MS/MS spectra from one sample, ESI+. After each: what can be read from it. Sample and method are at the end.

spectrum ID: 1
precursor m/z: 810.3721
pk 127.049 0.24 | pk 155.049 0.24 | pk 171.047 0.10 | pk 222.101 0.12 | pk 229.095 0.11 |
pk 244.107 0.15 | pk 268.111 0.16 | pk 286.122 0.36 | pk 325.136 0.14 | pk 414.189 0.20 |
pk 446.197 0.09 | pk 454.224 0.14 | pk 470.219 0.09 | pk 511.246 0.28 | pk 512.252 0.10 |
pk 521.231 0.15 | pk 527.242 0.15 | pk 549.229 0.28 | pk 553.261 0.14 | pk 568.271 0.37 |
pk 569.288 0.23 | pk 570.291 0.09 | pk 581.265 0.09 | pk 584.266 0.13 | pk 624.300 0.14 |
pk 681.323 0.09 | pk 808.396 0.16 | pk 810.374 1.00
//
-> Mass differences fit C5H7NO3 to 681.323. tR 2.4 min.

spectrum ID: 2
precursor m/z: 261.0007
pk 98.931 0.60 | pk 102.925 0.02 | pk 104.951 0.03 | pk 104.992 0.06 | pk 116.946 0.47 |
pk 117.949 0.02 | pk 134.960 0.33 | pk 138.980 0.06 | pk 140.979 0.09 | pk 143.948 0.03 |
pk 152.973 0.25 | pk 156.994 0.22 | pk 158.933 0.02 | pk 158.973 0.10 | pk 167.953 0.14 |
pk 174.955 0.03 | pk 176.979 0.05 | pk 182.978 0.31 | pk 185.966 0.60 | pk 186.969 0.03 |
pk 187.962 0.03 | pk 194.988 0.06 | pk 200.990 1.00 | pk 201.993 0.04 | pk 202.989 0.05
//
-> Reads as inorganic or metal-containing ion. tR 10.0 min.

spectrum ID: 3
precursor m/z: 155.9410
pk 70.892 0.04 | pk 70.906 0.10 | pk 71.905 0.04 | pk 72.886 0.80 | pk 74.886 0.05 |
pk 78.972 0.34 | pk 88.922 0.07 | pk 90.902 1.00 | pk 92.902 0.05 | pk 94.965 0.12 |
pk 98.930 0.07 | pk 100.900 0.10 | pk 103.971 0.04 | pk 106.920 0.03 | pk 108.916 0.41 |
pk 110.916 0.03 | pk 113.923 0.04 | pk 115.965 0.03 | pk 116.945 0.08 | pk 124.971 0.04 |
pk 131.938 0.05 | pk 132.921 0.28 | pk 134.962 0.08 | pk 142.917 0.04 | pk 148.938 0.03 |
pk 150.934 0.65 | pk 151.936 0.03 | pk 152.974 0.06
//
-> Reads as inorganic or metal-containing ion. tR 10.0 min.

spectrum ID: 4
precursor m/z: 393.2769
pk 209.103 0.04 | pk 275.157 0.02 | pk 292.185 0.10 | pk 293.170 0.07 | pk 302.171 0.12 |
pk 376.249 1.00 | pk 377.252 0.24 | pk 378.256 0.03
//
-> Tentative formulas, best first: C19H41N2O4S+ (55% of fragment height). Mass differences fit NH3 to 376.249. tR 4.5 min.

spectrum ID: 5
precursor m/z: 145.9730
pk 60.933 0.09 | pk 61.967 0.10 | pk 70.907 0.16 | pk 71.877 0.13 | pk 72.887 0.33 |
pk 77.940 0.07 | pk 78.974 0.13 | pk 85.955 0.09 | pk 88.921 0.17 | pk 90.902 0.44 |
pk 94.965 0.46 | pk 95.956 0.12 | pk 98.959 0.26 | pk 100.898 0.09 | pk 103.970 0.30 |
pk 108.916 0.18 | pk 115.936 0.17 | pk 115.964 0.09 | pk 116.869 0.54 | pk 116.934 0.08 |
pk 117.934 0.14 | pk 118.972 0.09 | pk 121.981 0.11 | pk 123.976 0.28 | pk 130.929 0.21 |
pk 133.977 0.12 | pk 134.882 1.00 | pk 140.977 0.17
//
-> Reads as inorganic or metal-containing ion. tR 9.7 min.

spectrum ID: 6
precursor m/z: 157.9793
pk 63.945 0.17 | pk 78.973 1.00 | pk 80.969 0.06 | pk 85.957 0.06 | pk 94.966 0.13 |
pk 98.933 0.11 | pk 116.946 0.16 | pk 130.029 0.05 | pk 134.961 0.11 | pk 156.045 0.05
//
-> Reads as inorganic or metal-containing ion. tR 4.9 min.

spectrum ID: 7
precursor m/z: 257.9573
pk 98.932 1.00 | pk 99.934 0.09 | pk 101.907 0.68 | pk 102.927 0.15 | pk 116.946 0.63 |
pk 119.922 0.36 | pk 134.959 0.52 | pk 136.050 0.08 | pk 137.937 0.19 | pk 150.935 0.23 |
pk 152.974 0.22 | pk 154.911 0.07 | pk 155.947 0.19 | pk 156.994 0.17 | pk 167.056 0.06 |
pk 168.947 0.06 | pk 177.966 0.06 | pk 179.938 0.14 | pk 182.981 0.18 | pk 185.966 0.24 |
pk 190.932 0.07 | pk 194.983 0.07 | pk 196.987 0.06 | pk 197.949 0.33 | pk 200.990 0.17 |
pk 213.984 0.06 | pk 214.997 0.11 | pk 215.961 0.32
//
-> Reads as inorganic or metal-containing ion. tR 4.2 min.

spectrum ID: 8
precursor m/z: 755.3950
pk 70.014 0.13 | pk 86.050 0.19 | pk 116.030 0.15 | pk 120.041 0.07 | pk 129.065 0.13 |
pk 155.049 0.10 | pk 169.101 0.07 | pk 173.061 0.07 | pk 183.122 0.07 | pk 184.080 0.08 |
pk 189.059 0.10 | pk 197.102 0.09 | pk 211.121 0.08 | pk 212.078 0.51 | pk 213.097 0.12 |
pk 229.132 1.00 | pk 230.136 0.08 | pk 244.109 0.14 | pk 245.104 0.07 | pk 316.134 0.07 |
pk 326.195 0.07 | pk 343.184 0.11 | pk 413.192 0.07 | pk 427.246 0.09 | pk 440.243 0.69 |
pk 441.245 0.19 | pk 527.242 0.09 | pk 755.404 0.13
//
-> No annotation. tR 3.1 min.

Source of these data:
Organism or sample type: Xenorhabdus hominickii
Acquired on: impact HD
Study design: Four DSMZ bacterial strains were cultured in four DSMZ media at two temperatures and extracted with methanol or water by C18 SPE. The exometabolome was profiled by LC-MS/MS to validate the predicted ngercheumicin nonribosomal peptide cluster of Photobacterium galatheae.
Preparation in this study: Culture extracts by C18 SPE, resuspended in 80% methanol with amitriptyline standard; UltiMate 3000 UPLC, Kinetex C18 column (50x2.1 mm), Maxis Q-TOF, ESI positive, 5-100% acetonitrile gradient.
Sample: setting: growth temperature 28 C; medium: DSMZ medium 1; extract: methanol; strain: DSM 17903
Data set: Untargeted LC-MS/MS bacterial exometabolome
Tags: Natural products
Repository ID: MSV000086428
